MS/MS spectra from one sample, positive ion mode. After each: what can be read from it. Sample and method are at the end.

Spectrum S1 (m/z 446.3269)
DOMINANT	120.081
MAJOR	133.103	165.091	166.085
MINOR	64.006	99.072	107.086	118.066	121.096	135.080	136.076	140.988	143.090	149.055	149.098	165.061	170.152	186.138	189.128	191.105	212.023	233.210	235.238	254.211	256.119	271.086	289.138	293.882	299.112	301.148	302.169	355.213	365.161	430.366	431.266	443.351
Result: Best ion formula, uncertain: C27H44NO4+. Some main peaks are unassigned, so the spectrum may be mixed. tR 10.9 min.

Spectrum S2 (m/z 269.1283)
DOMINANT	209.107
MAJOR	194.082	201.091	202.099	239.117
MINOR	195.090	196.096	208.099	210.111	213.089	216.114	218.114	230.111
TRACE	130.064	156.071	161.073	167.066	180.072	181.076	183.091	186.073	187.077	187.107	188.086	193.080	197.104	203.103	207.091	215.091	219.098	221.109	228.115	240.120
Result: Mass differences fit CH2O to 239.117, C2H4O2 to 209.107. Formula candidates: C16H17N2O2+ 0.74. Top candidate: [M+H]+ of C16H16N2O2. tR 10.6 min.

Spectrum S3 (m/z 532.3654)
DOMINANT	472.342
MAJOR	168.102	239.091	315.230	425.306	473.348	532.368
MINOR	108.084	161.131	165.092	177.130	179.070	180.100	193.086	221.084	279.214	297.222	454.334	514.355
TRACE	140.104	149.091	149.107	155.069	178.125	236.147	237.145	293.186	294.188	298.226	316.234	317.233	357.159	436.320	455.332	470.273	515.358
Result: Mass differences fit H2O to 514.355, C2H4O2 to 472.342. Formula candidates: C31H50NO6+ 0.89. tR 6.6 min.

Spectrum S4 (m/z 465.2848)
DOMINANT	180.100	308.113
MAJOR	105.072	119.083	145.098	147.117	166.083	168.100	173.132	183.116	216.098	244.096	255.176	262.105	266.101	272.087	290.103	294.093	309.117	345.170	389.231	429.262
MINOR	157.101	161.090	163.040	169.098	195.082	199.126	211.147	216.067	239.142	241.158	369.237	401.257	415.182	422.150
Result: Mass differences fit 2 H2O to 429.262. Fragments with one fitting formula: 161.090 C6H13N2O3+. tR 5.6 min.

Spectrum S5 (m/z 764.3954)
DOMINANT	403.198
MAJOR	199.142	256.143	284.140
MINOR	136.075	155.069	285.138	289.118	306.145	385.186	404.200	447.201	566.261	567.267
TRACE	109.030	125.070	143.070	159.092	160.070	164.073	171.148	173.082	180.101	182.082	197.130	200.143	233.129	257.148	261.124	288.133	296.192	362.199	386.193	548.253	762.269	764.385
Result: [M+H]+ of C39H53N7O9; probably CC(C)C(N)C(=O)NC(C(=O)NC(Cc1ccc(O)cc1)C(=O)N1CCCC1C(=O)NC(Cc1c[nH]c2ccccc12)C(=O)NC(C(=O)O)C(C)O)C(C)C or a near isomer. (p = 0.71). tR 4.6 min.
Ranked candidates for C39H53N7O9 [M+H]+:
CC(C)C(N)C(=O)NC(C(=O)NC(Cc1ccc(O)cc1)C(=O)N1CCCC1C(=O)NC(Cc1c[nH]c2ccccc12)C(=O)NC(C(=O)O)C(C)O)C(C)C, p=0.71
none of these, p=0.29

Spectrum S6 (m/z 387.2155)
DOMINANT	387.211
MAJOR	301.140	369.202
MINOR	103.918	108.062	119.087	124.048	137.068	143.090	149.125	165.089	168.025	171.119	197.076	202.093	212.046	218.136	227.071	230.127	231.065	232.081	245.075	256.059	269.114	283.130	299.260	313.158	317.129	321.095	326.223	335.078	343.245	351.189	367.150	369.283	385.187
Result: Mass differences fit H2O to 369.202. The ion is C21H32NaO5+. This ion alone may not settle the call. tR 9.8 min.

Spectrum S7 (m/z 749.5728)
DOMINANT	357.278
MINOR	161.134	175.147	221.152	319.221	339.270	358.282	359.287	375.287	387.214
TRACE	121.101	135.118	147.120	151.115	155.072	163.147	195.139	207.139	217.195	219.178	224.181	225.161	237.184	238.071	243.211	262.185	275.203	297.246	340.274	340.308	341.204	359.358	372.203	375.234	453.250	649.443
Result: Best ion formula, uncertain: C48H77O6+. A better scan would help confirm this. (p = 0.73). tR 10.3 min.

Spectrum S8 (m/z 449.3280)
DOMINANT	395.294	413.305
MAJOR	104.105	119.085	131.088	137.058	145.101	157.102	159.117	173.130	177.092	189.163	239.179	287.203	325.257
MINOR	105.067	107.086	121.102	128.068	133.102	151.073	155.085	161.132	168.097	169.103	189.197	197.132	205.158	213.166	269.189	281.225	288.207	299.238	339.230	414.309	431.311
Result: Mass differences fit 2 H2O to 413.305, 3 H2O to 395.294. Best ion formula, uncertain: C27H45O5+. Class: Steroids and steroid derivatives. (p = 0.83). tR 8.0 min.

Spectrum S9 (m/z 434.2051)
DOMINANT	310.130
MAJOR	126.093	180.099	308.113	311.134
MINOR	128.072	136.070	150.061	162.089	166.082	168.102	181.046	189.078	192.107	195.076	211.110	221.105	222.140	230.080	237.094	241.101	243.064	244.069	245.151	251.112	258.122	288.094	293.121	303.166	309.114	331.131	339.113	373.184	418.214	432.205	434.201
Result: Fragments with one fitting formula: 128.072 C6H10NO2+, 126.093 C7H12NO+. tR 4.8 min.

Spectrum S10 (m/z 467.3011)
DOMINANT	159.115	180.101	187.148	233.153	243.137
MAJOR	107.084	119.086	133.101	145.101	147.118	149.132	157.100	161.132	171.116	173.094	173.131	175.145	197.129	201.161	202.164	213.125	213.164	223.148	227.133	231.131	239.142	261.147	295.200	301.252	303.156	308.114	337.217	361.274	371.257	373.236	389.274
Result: Best ion formula, uncertain: C26H43O7+. (p = 0.53). tR 5.5 min.

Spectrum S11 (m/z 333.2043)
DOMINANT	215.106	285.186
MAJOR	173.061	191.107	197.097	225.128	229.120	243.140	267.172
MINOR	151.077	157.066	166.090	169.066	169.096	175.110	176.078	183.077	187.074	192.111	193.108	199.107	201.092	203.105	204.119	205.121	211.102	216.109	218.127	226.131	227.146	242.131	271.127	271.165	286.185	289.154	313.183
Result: Ion C20H29O4+, likely [M+H]+ of C20H28O4; structure open. (p = 0.77). tR 8.6 min.

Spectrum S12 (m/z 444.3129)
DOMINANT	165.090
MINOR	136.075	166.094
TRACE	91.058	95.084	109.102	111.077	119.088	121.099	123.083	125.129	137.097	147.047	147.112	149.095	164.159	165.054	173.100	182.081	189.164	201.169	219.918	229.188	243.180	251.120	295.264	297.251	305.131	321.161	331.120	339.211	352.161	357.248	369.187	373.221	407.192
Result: A weak lead: FA 18:2 amide of tyrosine, C27H41NO4, [M+H]+. (p = 0.56). tR 10.7 min.

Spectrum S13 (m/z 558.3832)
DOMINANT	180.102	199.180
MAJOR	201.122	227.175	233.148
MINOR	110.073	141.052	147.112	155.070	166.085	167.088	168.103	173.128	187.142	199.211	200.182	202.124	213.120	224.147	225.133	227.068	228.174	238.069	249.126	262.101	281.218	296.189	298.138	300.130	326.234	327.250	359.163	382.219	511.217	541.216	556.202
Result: Ion C27H52N5O7+, likely [M+H]+ of C27H51N5O7; structure open. A better scan would help confirm this. (p = 0.83). tR 4.9 min.

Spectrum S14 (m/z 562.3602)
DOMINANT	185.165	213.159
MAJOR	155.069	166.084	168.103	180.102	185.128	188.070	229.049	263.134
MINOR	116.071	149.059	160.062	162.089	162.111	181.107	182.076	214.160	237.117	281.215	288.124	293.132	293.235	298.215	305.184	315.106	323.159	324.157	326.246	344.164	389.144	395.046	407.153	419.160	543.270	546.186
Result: Ion C29H48N5O6+, likely [M+H]+ of C29H47N5O6; structure open. A better scan would help confirm this. (p = 0.92). tR 5.1 min.

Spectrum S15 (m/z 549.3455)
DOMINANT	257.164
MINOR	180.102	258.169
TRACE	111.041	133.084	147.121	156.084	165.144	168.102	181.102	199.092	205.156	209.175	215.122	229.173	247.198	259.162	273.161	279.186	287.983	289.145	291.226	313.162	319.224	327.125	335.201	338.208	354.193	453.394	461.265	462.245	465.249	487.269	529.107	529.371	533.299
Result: Formula candidates: C29H49N4O4S+ 0.10. tR 10.2 min.

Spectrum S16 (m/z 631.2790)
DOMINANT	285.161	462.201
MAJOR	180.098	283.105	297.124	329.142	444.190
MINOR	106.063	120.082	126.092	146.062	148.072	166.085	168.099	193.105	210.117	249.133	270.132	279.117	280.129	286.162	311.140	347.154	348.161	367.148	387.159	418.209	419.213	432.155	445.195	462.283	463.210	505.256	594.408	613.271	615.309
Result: Mass differences fit H2O to 613.271. Formula candidates: C39H39N2O6+ 0.14. tR 7.0 min.

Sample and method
Organism: Homo sapiens
Mass spectrometer: maXis
Study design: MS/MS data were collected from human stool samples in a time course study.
Material: stool
Method: maXis instrument, MS/MS
Dataset: Human Stool Study from Human Stool
